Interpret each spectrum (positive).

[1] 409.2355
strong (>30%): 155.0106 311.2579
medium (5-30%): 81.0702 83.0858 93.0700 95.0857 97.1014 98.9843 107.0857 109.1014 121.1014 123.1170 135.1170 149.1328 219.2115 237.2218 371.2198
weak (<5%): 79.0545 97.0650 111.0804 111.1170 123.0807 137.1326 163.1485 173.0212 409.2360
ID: A weak lead: LPA 16:1, C19H37O7P, [M+H]+. RT = 10.3 min.
Annotated peaks: 409.2360 = C19H38O7P+ (precursor); 371.2198 = C16H36O7P+ (loss of C3H2); 311.2579 = C19H35O3+ (loss of H3PO4); 237.2218 = C16H29O+; 219.2115 = C16H27+; 155.0106 = C3H8O5P+; 149.1328 = C11H17+; 137.1326 = C10H17+; 135.1170 = C10H15+; 123.1170 = C9H15+; 121.1014 = C9H13+; 109.1014 = C8H13+; 107.0857 = C8H11+; 98.9843 = H4O4P+; 97.1014 = C7H13+; 97.0650 = C6H9O+; 95.0857 = C7H11+; 93.0700 = C7H9+; 83.0858 = C6H11+; 81.0702 = C6H9+

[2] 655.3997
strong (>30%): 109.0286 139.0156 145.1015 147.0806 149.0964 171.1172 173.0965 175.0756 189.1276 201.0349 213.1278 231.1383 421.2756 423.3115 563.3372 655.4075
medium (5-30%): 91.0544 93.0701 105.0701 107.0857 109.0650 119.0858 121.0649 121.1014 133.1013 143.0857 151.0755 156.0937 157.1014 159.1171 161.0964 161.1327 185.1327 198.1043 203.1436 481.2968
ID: Small ions: 171.1172 C13H15+, 161.1327 C12H17+, 159.1171 C12H15+, 157.1014 C12H13+, 151.0755 C9H11O2+, 149.0964 C10H13O+, 145.1015 C11H13+, 143.0857 C11H11+, 133.1013 C10H13+, 121.1014 C9H13+, 121.0649 C8H9O+, 119.0858 C9H11+, 109.0650 C7H9O+, 109.0286 C6H5O2+, 107.0857 C8H11+, 105.0701 C8H9+, 93.0701 C7H9+, 91.0544 C7H7+. No formula scored well. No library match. RT = 10.3 min

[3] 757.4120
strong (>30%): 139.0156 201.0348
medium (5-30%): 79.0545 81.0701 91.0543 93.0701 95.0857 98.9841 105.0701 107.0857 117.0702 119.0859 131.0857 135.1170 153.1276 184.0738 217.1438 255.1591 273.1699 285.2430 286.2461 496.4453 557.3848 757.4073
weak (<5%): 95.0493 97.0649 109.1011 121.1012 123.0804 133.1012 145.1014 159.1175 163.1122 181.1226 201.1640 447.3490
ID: Small ions: 153.1276 C10H17O+, 135.1170 C10H15+, 131.0857 C10H11+, 119.0859 C9H11+, 117.0702 C9H9+, 107.0857 C8H11+, 105.0701 C8H9+, 95.0857 C7H11+, 93.0701 C7H9+, 91.0543 C7H7+, 81.0701 C6H9+, 79.0545 C6H7+. No formula scored well. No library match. RT = 10.4 min

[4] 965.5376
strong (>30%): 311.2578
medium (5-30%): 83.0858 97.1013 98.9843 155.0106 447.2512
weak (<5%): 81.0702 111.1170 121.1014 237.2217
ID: Best ion formula, uncertain: C44H87O18P2+. RT = 10.4 min.
Annotated peaks: 447.2512 = C22H40O7P+; 311.2578 = C19H35O3+; 237.2217 = C16H29O+; 155.0106 = C3H8O5P+; 98.9843 = H4O4P+; 97.1013 = C7H13+; 83.0858 = C6H11+

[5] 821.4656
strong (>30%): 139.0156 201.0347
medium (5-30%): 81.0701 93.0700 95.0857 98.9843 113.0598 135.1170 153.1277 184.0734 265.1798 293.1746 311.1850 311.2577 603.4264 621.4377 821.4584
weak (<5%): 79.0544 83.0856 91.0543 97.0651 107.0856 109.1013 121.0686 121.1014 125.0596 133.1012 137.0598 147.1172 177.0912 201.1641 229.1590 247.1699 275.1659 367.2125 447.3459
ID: Small ions: 153.1277 C10H17O+, 135.1170 C10H15+, 113.0598 C6H9O2+, 95.0857 C7H11+, 93.0700 C7H9+, 81.0701 C6H9+. No formula scored well. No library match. RT = 10.5 min

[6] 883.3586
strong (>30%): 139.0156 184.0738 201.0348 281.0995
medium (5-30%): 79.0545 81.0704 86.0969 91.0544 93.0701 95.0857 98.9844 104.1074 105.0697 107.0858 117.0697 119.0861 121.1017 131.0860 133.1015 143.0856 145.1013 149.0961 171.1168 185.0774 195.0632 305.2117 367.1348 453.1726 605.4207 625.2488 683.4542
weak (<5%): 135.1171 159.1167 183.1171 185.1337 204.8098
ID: Small ions: 171.1168 C13H15+, 149.0961 C10H13O+, 145.1013 C11H13+, 143.0856 C11H11+, 133.1015 C10H13+, 131.0860 C10H11+, 121.1017 C9H13+, 119.0861 C9H11+, 117.0697 C9H9+, 107.0858 C8H11+, 105.0697 C8H9+, 104.1074 C5H14NO+, 95.0857 C7H11+, 93.0701 C7H9+, 91.0544 C7H7+, 86.0969 C5H12N+, 81.0704 C6H9+, 79.0545 C6H7+. No formula scored well. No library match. RT = 10.5 min

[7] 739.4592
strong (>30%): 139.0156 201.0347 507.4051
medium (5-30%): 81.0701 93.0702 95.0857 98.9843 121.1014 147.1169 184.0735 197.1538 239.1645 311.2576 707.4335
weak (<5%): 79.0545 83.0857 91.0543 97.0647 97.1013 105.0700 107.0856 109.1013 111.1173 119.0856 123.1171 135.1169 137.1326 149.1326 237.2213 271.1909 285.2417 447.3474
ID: Neutral losses: CH4O to 707.4335. Small ions: 147.1169 C11H15+, 121.1014 C9H13+, 95.0857 C7H11+, 93.0702 C7H9+, 81.0701 C6H9+. No formula scored well. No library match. RT = 10.5 min

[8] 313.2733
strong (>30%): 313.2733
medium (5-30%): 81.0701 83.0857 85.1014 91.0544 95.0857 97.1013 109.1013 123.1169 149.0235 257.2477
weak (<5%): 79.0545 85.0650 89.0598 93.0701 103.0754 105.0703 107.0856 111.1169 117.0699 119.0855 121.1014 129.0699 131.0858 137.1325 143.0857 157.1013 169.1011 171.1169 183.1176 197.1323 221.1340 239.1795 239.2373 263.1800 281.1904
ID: Likely the lipid MG 16:0 (C19H38O4, [M+H-H2O]+). RT = 10.5 min.
Annotated peaks: 313.2733 = C19H37O3+ (precursor); 257.2477 = C16H33O2+ (loss of C3H4O); 239.2373 = C16H31O+ (loss of C3H6O2); 137.1325 = C10H17+; 131.0858 = C10H11+; 123.1169 = C9H15+; 121.1014 = C9H13+; 119.0855 = C9H11+; 117.0699 = C9H9+; 111.1169 = C8H15+; 109.1013 = C8H13+; 107.0856 = C8H11+; 105.0703 = C8H9+; 103.0754 = C5H11O2+; 97.1013 = C7H13+; 95.0857 = C7H11+; 93.0701 = C7H9+; 91.0544 = C7H7+; 85.1014 = C6H13+; 85.0650 = C5H9O+; 83.0857 = C6H11+; 81.0701 = C6H9+; 79.0545 = C6H7+

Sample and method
Organism: Pseudo-nitzschia hasleana
Mass spectrometer: Q-Exactive
Run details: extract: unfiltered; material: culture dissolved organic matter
Dataset: Pseudonitzschia Metabolomes
Repository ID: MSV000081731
